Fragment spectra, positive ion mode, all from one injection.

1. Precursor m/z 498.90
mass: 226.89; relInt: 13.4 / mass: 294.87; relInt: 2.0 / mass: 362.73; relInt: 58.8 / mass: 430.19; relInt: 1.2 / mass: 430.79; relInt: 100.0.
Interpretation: Likely inorganic or metal-containing ion. Eluted at 1.3 min.

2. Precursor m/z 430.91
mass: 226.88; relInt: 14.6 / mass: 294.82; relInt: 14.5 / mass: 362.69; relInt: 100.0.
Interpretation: Likely inorganic or metal-containing ion. This scan alone may not settle the call. Eluted at 1.3 min.

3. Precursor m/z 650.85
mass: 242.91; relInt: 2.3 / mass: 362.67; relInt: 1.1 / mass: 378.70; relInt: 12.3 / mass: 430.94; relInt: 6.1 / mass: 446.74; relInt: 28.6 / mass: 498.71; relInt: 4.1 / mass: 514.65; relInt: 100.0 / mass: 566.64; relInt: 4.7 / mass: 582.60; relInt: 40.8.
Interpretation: Likely inorganic or metal-containing ion. Eluted at 1.3 min.

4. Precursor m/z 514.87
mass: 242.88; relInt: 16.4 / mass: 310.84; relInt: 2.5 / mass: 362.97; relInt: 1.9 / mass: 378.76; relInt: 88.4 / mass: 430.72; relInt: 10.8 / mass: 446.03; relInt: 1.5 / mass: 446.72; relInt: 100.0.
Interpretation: Likely inorganic or metal-containing ion. Eluted at 1.3 min.

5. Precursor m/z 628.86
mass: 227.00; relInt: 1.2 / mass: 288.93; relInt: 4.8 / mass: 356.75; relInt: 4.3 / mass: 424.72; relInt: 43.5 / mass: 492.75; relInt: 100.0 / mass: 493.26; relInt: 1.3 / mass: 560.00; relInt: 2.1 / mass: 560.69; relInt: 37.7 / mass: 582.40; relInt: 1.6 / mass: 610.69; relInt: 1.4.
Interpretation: Likely inorganic or metal-containing ion. Eluted at 1.4 min.

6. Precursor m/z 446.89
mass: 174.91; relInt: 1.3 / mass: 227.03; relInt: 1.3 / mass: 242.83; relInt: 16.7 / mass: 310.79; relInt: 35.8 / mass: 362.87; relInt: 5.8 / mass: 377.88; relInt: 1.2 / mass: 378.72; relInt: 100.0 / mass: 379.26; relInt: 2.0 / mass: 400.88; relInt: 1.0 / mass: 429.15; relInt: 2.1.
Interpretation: Likely inorganic or metal-containing ion. Eluted at 1.4 min.

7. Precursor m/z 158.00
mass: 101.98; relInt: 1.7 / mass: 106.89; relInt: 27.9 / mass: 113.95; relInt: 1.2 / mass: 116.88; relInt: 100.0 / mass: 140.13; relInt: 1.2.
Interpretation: Likely inorganic or metal-containing ion. Eluted at 1.4 min.

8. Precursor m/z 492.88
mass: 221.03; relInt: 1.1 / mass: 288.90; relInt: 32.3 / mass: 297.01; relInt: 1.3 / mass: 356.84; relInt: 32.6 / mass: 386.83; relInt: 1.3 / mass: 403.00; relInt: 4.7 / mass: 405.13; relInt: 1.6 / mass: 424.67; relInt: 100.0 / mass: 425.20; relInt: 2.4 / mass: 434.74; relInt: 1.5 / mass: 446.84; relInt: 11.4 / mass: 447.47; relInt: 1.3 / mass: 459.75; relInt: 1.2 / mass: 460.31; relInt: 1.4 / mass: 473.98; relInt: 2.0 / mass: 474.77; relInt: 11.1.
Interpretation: Likely inorganic or metal-containing ion. Eluted at 1.4 min.

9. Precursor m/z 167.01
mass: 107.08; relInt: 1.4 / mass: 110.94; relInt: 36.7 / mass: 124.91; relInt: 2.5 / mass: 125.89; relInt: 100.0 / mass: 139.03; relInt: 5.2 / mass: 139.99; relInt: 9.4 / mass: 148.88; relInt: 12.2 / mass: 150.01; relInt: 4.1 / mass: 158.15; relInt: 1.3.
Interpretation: Likely inorganic or metal-containing ion. Eluted at 1.6 min.

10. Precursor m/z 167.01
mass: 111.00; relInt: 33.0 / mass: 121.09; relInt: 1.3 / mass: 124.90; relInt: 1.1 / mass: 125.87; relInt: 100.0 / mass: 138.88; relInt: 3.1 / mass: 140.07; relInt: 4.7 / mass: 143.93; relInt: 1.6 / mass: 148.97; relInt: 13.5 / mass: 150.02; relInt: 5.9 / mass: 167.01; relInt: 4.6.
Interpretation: Likely inorganic or metal-containing ion. Eluted at 2.4 min.

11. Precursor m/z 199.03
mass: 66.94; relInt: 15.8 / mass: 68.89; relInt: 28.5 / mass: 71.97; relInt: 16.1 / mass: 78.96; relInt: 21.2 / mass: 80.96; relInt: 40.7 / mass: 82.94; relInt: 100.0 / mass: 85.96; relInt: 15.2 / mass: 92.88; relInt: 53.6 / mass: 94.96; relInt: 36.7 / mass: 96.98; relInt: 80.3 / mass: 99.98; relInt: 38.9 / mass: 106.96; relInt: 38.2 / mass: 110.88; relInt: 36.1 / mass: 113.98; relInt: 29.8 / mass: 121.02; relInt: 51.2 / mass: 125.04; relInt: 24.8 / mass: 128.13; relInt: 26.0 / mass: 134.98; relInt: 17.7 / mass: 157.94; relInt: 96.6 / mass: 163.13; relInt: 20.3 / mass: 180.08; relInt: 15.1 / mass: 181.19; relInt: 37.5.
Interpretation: Likely inorganic or metal-containing ion. Eluted at 2.8 min.

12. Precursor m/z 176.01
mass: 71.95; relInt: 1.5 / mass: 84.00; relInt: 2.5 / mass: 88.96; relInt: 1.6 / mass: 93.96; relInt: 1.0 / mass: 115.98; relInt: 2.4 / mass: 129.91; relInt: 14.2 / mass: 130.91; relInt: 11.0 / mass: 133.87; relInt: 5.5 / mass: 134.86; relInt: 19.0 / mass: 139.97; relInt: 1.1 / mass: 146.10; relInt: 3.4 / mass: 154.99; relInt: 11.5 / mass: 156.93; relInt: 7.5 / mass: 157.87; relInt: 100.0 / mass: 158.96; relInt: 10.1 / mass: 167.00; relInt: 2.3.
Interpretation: Likely inorganic or metal-containing ion. Eluted at 3.5 min.

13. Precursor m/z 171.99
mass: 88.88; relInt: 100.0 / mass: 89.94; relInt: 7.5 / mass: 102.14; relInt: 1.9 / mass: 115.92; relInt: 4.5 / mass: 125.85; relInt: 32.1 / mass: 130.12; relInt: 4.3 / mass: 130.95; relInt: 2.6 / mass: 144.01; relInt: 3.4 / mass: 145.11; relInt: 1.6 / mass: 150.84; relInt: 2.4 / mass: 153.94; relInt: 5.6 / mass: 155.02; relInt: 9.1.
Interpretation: Likely inorganic or metal-containing ion. Eluted at 3.6 min.

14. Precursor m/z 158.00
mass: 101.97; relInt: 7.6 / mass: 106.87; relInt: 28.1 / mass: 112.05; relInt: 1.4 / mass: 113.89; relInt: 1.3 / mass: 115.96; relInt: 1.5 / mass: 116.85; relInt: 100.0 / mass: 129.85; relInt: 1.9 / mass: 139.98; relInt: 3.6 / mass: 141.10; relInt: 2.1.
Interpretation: Likely inorganic or metal-containing ion. Eluted at 3.6 min.

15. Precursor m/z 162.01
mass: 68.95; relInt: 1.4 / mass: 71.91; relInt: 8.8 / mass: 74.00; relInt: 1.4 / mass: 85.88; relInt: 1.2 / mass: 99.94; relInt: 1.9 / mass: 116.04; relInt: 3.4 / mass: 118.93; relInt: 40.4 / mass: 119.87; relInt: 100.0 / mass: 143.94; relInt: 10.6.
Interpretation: Likely inorganic or metal-containing ion. Eluted at 3.8 min.

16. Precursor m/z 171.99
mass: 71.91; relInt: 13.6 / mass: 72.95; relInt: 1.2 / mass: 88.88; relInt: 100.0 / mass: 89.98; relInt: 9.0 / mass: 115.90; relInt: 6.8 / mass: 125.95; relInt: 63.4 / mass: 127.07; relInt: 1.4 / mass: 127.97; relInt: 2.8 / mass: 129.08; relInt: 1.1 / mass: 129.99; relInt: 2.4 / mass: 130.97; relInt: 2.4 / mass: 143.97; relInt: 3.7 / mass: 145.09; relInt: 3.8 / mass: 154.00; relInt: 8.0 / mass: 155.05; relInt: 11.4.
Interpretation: Likely inorganic or metal-containing ion. Eluted at 3.9 min.

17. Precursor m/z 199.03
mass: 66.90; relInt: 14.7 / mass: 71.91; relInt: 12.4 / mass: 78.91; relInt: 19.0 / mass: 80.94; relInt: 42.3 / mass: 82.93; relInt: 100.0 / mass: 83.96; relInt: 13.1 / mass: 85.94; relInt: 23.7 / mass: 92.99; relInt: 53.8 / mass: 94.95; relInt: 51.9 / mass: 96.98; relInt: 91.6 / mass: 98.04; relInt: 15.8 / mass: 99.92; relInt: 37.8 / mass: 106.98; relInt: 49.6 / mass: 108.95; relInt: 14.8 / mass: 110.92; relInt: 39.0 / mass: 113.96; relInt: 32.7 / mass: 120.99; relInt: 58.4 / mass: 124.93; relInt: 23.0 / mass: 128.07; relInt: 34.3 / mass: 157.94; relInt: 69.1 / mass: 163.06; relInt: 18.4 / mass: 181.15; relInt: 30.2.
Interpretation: Likely inorganic or metal-containing ion. Eluted at 4.2 min.

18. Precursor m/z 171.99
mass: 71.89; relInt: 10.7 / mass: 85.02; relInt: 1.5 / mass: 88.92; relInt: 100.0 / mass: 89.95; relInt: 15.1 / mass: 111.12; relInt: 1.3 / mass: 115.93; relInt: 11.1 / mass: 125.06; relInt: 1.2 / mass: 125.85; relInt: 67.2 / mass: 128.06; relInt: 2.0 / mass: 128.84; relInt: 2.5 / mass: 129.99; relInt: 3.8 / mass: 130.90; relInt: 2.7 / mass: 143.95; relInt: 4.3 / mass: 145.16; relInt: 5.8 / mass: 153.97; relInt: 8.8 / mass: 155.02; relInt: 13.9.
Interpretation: Likely inorganic or metal-containing ion. Eluted at 4.3 min.

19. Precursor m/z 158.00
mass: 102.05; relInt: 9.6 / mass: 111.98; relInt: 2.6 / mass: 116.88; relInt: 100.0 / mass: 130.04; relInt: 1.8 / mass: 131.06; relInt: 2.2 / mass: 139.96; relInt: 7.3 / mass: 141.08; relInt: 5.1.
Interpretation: Likely inorganic or metal-containing ion. Eluted at 4.4 min.

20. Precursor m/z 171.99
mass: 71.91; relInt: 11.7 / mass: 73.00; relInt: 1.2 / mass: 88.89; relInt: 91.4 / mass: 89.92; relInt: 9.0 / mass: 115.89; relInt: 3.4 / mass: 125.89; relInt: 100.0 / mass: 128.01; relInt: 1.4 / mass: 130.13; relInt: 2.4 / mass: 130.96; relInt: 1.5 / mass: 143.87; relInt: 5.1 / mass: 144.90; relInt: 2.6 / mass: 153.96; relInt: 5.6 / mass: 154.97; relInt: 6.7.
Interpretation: Likely inorganic or metal-containing ion. Eluted at 4.7 min.

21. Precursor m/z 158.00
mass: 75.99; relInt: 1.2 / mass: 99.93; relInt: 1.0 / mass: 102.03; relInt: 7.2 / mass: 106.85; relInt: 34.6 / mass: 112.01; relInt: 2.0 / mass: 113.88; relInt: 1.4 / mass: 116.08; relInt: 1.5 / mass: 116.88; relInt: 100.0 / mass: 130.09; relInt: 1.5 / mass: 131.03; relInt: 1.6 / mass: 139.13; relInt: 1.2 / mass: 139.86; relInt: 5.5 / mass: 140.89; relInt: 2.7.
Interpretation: Likely inorganic or metal-containing ion. This scan alone may not settle the call. Eluted at 5.0 min.

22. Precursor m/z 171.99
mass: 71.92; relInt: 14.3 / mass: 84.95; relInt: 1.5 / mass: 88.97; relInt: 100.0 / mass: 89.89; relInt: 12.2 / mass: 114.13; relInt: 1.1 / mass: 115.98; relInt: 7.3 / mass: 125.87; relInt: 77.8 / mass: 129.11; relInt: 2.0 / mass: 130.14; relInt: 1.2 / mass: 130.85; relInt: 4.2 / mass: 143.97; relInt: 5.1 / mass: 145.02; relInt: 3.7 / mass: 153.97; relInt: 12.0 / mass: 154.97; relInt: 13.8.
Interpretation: Likely inorganic or metal-containing ion. Eluted at 5.1 min.

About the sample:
Source given for the study: sea water
Mass spectrometer: TSQ Vantage (Thermo Scientific)
Material: surface seawater
Setting: coastal bay, surface water
Method: reverse phase LC, TSQ Vantage SRM, ESI
Study: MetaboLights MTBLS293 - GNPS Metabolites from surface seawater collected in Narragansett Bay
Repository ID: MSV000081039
